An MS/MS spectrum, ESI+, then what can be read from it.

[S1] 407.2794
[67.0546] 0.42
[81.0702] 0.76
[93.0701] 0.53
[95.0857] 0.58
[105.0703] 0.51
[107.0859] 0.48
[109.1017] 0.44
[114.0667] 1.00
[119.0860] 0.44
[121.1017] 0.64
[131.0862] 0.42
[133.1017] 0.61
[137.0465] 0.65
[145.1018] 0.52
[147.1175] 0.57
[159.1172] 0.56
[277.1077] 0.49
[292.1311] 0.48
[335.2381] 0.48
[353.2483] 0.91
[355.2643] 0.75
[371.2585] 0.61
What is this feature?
Losses from the precursor: 2 H2O to 371.2585, 3 H2O to 353.2483. By mass alone: 159.1172 C12H15+, 147.1175 C11H15+, 145.1018 C11H13+, 137.0465 C5H5N4O+, 133.1017 C10H13+, 131.0862 C10H11+, 121.1017 C9H13+, 119.0860 C9H11+, 114.0667 C4H8N3O+, 109.1017 C8H13+, 107.0859 C8H11+, 105.0703 C8H9+, 95.0857 C7H11+, 93.0701 C7H9+, 81.0702 C6H9+, 67.0546 C5H7+. No confident formula. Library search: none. Eluted at 4.0 min.

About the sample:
Source: Mus musculus
Acquired on: Q-Exactive
Sample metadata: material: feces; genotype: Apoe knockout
Project: ApoEKO IHC mousegut
